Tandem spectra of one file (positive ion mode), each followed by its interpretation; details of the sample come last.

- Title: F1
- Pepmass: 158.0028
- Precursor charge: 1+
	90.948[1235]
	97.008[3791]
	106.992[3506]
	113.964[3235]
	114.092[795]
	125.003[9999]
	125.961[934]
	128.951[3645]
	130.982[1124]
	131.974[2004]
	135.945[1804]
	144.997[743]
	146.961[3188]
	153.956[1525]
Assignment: Likely inorganic or metal-containing ion. A better scan would help confirm this. (p = 0.78). tR 28 s.

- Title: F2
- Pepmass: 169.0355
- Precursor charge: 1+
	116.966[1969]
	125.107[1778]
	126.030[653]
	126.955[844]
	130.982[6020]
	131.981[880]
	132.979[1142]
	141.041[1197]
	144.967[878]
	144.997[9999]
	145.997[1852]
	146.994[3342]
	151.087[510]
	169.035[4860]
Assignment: The ion is C5H5N4O3+. Some main peaks are unassigned, so the spectrum may be mixed. tR 29 s.

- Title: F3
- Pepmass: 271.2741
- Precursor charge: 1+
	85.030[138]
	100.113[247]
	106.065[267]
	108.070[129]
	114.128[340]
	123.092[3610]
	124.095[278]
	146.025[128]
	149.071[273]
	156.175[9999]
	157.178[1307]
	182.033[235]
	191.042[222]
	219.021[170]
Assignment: C16H35N2O+; most likely C16H34N2O as [M+H]+. No structure assigned. Likely class: Carboxylic acids and derivatives. (p = 0.85). tR 30 s.
Annotated peaks: 156.175 = C10H22N+

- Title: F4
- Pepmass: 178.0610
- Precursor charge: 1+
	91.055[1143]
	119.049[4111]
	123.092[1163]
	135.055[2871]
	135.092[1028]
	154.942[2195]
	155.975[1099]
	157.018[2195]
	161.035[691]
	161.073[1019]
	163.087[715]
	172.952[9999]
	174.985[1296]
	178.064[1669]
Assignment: C8H8N3O2+; most likely C8H7N3O2 as [M+H]+. No structure assigned. tR 31 s.

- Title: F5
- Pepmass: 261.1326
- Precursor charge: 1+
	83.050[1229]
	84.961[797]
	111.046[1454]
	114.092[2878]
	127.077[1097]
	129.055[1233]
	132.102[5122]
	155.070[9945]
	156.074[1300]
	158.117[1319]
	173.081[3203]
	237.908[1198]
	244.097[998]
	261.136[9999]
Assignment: Ion formula probably C13H17N4O2+. May be an in-source fragment. (p = 0.52). tR 32 s.
Annotated peaks: 83.050 = C5H7O+; 111.046 = C6H7O2+; 114.092 = C6H12NO+; 127.077 = C7H11O2+; 173.081 = C9H9N4+ (loss of C4H8O2); 261.136 = precursor

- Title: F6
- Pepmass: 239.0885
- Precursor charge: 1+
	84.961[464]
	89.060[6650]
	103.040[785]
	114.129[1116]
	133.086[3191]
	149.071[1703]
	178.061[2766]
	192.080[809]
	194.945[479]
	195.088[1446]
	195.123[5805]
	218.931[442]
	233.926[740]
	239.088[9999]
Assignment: Tentatively Lactone G (AA-DEG), O=C1CCCCC(=O)OCCOCCO1 (C10H16O5, [M+Na]+). Another ion of the same compound would help confirm this. (p = 0.58). tR 33 s.
Annotated peaks: 89.060 = C4H9O2+; 103.040 = C4H7O3+; 239.088 = precursor

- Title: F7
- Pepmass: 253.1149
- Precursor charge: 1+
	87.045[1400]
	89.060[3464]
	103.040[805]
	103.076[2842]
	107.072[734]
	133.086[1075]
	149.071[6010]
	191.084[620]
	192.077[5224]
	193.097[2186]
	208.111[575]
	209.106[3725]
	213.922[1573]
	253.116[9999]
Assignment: Small ions: 89.060 C4H9O2+, 87.045 C4H7O2+. Possible markers: 89.060 (polyethylene glycol unit). No formula scored well. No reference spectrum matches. tR 35 s.

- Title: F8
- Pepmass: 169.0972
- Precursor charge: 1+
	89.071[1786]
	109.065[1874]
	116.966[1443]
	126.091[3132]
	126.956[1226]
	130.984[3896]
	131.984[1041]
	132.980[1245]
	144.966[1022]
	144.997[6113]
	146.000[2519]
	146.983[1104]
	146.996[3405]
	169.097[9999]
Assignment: C8H13N2O2+; most likely C8H12N2O2 as [M+H]+. No structure assigned. tR 35 s.

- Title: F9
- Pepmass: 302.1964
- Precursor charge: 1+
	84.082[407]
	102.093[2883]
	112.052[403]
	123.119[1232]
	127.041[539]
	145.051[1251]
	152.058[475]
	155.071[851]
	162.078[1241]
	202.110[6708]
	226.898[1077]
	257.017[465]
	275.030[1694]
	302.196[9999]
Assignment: Ion formula probably C15H28NO5+. A better scan would help confirm this. tR 35 s.

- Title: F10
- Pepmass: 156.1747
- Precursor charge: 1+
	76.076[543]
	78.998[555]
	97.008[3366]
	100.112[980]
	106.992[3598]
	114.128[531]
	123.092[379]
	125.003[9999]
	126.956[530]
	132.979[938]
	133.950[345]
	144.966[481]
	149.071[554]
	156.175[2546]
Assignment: The ion is C10H22N+. Some main peaks are unassigned, so the spectrum may be mixed. tR 37 s.

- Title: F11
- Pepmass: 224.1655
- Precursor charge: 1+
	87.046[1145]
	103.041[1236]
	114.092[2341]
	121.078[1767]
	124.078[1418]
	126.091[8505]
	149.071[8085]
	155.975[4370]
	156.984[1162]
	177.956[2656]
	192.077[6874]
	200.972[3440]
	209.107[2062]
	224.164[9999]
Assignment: Ion formula probably C13H22NO2+. Some main peaks are unassigned, so the spectrum may be mixed. tR 37 s.

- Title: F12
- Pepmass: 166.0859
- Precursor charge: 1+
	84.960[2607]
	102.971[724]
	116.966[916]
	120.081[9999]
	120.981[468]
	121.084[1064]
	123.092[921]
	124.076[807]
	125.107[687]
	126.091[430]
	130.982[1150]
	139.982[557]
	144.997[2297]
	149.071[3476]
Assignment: Phenylalanine, NC(Cc1ccccc1)C(=O)O; C9H11NO2, [M+H]+. No standard was run. tR 38 s.

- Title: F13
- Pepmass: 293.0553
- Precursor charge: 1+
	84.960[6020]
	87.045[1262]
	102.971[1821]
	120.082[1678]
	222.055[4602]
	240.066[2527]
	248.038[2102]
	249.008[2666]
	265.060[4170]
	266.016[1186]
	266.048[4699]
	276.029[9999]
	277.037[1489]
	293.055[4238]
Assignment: Reads as iron adduct ion (FeC10H18N2O3Na+). (p = 0.80). tR 38 s.

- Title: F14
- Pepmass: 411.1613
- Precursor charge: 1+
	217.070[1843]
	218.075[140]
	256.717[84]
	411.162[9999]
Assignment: Tentatively 1,4,7,14,17-pentaoxacyclotricosane-8,13,18,23-tetrone, O=C1CCCCC(=O)OCCOC(=O)CCCCC(=O)OCCOCCO1 (C18H28O9, [M+Na]+). Another ion of the same compound would help confirm this. (p = 0.60). tR 38 s.

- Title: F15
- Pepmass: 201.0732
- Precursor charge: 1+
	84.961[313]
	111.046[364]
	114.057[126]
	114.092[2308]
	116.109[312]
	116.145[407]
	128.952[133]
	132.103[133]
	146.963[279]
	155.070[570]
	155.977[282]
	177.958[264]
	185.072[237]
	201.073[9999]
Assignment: Small ions: 114.057 C5H8NO2+. No formula scored well. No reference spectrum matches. tR 39 s.

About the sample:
Source: Homo sapiens
Acquired on: Q Exactive
Study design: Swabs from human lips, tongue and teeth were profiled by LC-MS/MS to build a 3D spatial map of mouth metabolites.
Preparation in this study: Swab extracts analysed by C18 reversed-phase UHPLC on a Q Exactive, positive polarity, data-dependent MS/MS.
Method: C18 RP-UHPLC, Q Exactive, positive mode
Material: mouth swab
Data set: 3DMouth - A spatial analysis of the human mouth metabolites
